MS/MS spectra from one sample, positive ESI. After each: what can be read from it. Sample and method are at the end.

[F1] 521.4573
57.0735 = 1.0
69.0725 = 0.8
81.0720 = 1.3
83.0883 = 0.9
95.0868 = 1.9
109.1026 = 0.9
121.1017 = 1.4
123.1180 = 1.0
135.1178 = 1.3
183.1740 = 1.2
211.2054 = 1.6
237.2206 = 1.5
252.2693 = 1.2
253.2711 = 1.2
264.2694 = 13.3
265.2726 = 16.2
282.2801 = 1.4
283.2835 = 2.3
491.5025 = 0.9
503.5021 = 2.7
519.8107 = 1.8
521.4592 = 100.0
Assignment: By mass alone: 135.1178 C10H15+, 123.1180 C9H15+, 121.1017 C9H13+, 95.0868 C7H11+. No confident formula. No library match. RT 6.8 min.

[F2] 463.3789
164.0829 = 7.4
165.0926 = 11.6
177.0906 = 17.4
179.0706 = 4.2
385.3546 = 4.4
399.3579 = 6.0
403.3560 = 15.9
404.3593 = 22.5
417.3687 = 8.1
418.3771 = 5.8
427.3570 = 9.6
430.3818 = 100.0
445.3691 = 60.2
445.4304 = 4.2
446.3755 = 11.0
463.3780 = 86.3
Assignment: Ion C29H51O4+, likely [M+H]+ of C29H50O4; structure open. RT 6.5 min.

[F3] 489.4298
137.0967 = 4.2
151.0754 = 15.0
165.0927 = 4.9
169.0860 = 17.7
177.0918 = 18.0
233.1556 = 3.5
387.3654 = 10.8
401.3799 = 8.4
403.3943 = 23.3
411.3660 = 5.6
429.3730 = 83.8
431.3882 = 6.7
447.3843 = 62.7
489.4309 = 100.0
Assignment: Losses from the precursor: C3H6 to 447.3843. Ranked ion formulas (unconfirmed): C32H57O3+ (85% of fragment height). Top candidate: [M+H]+ of C32H56O3. Assuming C32H57O3+: assigned ions: 447.3843 C29H51O3+, 431.3882 C29H51O2+, 429.3730 C29H49O2+, 403.3943 C28H51O+, 401.3799 C28H49O+, 387.3654 C27H47O+, 233.1556 C15H21O2+, 177.0918 C11H13O2+, 169.0860 C9H13O3+, 151.0754 C9H11O2+, 137.0967 C9H13O+. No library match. RT 6.6 min.

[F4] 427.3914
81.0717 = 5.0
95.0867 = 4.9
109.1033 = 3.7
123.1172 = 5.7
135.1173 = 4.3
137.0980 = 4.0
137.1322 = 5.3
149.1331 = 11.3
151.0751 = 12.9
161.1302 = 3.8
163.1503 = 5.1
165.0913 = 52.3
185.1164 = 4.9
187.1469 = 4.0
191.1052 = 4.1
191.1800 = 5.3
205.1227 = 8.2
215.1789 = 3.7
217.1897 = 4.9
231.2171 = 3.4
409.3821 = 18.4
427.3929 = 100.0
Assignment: Composition C30H51O+; not identified further. A better scan would help confirm this. RT 6.6 min.

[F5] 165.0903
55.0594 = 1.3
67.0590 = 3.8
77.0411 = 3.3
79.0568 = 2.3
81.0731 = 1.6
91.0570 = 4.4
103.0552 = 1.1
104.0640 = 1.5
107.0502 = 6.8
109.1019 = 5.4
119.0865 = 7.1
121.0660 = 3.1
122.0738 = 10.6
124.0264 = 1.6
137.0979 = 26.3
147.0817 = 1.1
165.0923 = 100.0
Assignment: Ion formula probably C10H13O2+. This spectrum alone may not be enough to confirm it. RT 6.4 min.

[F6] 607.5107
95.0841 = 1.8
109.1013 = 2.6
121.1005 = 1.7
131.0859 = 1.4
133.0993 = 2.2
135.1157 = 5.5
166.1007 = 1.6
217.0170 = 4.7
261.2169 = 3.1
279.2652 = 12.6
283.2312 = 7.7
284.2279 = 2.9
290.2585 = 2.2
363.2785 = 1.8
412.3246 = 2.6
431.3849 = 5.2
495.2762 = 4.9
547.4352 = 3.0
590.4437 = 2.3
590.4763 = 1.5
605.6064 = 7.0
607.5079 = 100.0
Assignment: By mass alone: 131.0859 C10H11+, 109.1013 C8H13+. No confident formula. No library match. RT 6.5 min.

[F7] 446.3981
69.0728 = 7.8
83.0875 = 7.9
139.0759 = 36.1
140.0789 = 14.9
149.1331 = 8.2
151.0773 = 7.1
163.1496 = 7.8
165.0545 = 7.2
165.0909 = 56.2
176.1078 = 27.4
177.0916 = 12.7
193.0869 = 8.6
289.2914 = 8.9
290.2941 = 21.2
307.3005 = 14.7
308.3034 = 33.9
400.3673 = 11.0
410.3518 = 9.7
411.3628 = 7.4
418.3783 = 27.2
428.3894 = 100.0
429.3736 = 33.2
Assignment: Ion formula probably C29H52NO2+. A better scan would help confirm this. RT 6.7 min.
Assigned peaks: 139.0759 = C8H11O2+; 149.1331 = C11H17+; 163.1496 = C12H19+; 165.0909 = C10H13O2+; 176.1078 = C11H14NO+; 177.0916 = C11H13O2+; 289.2914 = C21H37+; 307.3005 = C21H39O+; 411.3628 = C29H47O+ (H2O + NH3 lost); 428.3894 = C29H50NO+ (H2O lost); 429.3736 = C29H49O2+ (NH3 lost)

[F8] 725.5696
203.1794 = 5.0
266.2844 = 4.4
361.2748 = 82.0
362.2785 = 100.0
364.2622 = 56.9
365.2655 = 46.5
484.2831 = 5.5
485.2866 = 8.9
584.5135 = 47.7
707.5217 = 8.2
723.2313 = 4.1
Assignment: Ranked ion formulas (unconfirmed): C41H77N2O8+ (85% of fragment height). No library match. RT 6.6 min.

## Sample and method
Organism: Homo sapiens
Run details: method: QTOF positive mode; material: white subcutaneous adipose tissue
Study: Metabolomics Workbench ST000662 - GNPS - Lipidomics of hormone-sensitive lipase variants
